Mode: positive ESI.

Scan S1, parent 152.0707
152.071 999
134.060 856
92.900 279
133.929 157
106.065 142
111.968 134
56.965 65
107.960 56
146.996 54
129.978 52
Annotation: C8H10NO2+; most likely C8H9NO2 as [M+H]+. No structure assigned. RT 18 s.
Assigned peaks: 106.065: C7H8N+; 134.060: C8H8NO+; 152.071: C8H10NO2+ precursor

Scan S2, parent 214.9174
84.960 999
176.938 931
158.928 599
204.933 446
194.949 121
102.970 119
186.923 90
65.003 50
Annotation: Likely inorganic or metal-containing ion. RT 25 s.

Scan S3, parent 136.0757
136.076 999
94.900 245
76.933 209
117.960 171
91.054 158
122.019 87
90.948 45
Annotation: The ion is C8H10NO+. This scan alone may not settle the call. RT 21 s.

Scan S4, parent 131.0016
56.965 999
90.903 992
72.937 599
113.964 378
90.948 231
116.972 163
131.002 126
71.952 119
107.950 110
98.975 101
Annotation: Likely inorganic or metal-containing ion. RT 18 s.

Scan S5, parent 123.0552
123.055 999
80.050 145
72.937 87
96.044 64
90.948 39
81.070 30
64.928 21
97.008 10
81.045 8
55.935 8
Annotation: [M+H]+ of C6H6N2O, probably Nicotinamide, NC(=O)c1cccnc1. Class: Pyridines and derivatives. RT 20 s.
Assigned peaks: 80.050: C5H6N+; 81.045: C4H5N2+; 96.044: C5H6NO+; 123.055: C6H7N2O+ precursor
Possible structures for C6H6N2O [M+H]+ (probability): Nicotinamide, NC(=O)c1cccnc1, p=0.84; Isonicotinamide, NC(=O)c1ccncc1, p=0.05; none of these, p=0.11

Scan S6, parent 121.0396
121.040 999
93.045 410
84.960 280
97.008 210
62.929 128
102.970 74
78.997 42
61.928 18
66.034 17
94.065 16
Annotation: The ion is C6H5N2O+. RT 21 s.

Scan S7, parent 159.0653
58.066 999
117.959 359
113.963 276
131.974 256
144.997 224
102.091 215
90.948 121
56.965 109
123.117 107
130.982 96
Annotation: Ion formula probably C7H11O4+. This spectrum alone may not be enough to confirm it. RT 19 s.

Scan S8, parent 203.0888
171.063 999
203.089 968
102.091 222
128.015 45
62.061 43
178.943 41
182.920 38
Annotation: Ion formula probably C7H16NaO5+. RT 26 s.
Assigned peaks: 171.063: C6H12NaO4+; 203.089: C7H16NaO5+ precursor

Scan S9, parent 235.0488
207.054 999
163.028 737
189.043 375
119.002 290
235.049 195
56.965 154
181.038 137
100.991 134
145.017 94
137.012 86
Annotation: Likely metal adduct ion. RT 23 s.

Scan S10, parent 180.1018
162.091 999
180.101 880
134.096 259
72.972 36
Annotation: C10H14NO2+; most likely C10H13NO2 as [M+H]+. No structure assigned. RT 25 s.
Assigned peaks: 134.096: C9H12N+; 162.091: C10H12NO+; 180.101: C10H14NO2+ precursor

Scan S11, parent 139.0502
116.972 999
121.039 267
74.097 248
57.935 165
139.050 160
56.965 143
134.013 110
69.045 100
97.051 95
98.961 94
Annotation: C6H7N2O2+; most likely C6H6N2O2 as [M+H]+. No structure assigned. Some main peaks are unassigned, so the spectrum may be mixed. RT 21 s.

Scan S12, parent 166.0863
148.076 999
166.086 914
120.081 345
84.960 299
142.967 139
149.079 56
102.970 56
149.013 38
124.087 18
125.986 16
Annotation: C9H12NO2+; most likely C9H11NO2 as [M+H]+. No structure assigned. This scan alone may not settle the call. RT 20 s.
Assigned peaks: 120.081: C8H10N+; 148.076: C9H10NO+; 166.086: C9H12NO2+ precursor
Possible structures for C9H11NO2 [M+H]+ (probability): Atrolactamide, CC(O)(C(N)=O)c1ccccc1, p=0.13; none of these, p=0.87

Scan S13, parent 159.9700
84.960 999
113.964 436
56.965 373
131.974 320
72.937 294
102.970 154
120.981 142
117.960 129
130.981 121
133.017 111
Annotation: Likely inorganic or metal-containing ion. RT 19 s.

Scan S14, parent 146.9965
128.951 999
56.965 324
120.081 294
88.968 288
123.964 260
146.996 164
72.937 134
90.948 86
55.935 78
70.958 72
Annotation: Likely inorganic or metal-containing ion. RT 21 s.

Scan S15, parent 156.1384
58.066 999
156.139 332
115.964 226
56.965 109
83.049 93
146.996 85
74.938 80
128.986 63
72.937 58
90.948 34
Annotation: [M+H]+ of C9H17NO, probably Triacetonamine, CC1(C)CC(=O)CC(C)(C)N1. Class: Piperidines. RT 22 s.
Assigned peaks: 58.066: C3H8N+; 83.049: C5H7O+; 156.139: C9H18NO+ precursor
Possible structures for C9H17NO [M+H]+ (probability): Triacetonamine, CC1(C)CC(=O)CC(C)(C)N1, p=0.83; none of these, p=0.17

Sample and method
Instrument: Q Exactive
Method: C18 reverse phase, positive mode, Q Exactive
Run type: blank
Data set: ONR Primary - plasma
Accession: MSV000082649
